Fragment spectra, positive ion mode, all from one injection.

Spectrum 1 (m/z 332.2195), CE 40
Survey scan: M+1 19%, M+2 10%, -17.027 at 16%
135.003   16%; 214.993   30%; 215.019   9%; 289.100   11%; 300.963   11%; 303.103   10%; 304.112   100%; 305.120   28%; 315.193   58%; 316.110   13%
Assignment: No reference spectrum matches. No confident formula. Precursor loses NH3 to 315.193. tR 410 s.

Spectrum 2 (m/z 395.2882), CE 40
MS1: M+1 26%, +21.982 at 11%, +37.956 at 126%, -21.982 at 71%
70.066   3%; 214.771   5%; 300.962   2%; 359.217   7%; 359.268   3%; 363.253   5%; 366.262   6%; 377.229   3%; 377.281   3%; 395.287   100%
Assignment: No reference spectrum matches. No confident formula. Precursor loses 2 H2O to 359.268. Fragments with one fitting formula: 70.066 C4H8N+. Commonly read as 70.066 (proline immonium), though other structures fit. tR 410 s.

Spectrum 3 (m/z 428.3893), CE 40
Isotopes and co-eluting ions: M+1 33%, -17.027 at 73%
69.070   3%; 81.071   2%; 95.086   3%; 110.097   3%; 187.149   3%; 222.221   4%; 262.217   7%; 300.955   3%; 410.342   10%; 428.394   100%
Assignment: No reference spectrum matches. No confident formula. Fragments with one fitting formula: 110.097 C7H12N+, 95.086 C7H11+, 81.071 C6H9+, 69.070 C5H9+. tR 410 s.

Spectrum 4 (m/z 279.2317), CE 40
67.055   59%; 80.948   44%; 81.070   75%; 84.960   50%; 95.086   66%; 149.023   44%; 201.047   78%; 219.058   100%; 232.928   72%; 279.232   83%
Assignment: Composition C18H31O2+; not identified further. The spectrum may be mixed. tR 411 s.

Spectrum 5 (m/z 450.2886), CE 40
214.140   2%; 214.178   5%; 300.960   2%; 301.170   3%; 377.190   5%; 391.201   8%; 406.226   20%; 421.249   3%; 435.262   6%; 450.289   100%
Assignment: Ion formula probably C31H36N3+. A better scan would help confirm this. tR 411 s.

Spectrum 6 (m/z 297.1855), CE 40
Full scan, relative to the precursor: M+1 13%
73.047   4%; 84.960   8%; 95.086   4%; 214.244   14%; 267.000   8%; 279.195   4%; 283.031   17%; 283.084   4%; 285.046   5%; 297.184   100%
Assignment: Reads as magnesium adduct ion (MgC14H29N2OS+). A better scan would help confirm this. tR 411 s.

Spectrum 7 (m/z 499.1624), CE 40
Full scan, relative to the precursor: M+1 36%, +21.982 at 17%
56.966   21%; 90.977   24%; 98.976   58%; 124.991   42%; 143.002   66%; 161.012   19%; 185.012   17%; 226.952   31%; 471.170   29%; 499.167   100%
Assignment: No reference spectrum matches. No confident formula. Precursor loses CO to 471.170. tR 411 s.

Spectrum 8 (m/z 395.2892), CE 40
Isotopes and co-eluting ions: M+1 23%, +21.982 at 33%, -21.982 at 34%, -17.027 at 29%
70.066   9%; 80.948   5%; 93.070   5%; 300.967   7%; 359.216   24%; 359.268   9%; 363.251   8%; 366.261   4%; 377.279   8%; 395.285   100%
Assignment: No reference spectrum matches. No confident formula. Precursor loses H2O to 377.279, 2 H2O to 359.268. Fragments with one fitting formula: 93.070 C7H9+, 70.066 C4H8N+. Commonly read as 70.066 (proline immonium), though other structures fit. tR 411 s.

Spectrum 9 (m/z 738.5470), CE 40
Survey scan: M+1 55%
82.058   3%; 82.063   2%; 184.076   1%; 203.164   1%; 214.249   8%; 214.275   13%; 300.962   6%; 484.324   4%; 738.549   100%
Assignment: Ion formula probably C40H77NNaO9+. A better scan would help confirm this. tR 411 s.

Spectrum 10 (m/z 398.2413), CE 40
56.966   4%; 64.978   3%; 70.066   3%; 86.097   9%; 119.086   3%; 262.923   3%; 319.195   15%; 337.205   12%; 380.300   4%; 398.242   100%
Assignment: Ion formula probably C21H33N3NaO3+. This ion alone may not settle the call. The spectrum may be mixed. tR 411 s.

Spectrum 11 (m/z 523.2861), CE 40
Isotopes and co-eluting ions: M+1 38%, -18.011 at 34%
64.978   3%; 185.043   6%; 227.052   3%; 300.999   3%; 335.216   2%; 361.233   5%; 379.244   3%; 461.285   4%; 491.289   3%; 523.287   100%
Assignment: Composition C26H44NaO9+; not identified further. A better scan would help confirm this. tR 411 s.

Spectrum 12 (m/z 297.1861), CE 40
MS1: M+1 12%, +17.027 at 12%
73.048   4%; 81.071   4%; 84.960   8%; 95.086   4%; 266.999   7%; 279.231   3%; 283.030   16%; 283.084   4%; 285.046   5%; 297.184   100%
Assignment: Reads as magnesium adduct ion (MgC14H29N2OS+). A better scan would help confirm this. tR 412 s.

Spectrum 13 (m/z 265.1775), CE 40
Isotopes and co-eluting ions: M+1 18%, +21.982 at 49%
57.071   11% "C4H9+"; 81.071   2% "C6H9+"; 84.960   1%; 98.976   2%; 135.003   2%; 209.116   2% "C10H18NaO3+ loss of C4H8"; 214.186   6%; 219.174   2%; 233.151   6% "C13H22NaO2+ loss of CH4O"; 265.178   100% "C14H26NaO3+ precursor"
Assignment: Ion formula probably C14H26NaO3+. tR 412 s.

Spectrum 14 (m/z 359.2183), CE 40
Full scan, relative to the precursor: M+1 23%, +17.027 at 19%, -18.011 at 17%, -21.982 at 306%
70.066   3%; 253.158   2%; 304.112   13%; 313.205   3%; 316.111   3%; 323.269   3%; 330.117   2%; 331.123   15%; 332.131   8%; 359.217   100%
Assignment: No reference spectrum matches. No confident formula. Fragments with one fitting formula: 70.066 C4H8N+. Commonly read as 70.066 (proline immonium), though other structures fit. tR 412 s.

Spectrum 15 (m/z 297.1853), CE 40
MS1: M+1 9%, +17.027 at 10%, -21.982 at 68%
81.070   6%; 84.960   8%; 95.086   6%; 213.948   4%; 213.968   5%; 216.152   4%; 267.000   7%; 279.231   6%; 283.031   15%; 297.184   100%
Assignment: Reads as magnesium adduct ion (MgC14H29N2OS+). A better scan would help confirm this. tR 413 s.

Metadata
Organism: Triticum aestivum
MS platform: Thermo Q Exactive HF-X Orbitrap
Material: grain
Strain: Zhoumai 22
Extract: 80% methanol
Method: positive polarity, C18
Run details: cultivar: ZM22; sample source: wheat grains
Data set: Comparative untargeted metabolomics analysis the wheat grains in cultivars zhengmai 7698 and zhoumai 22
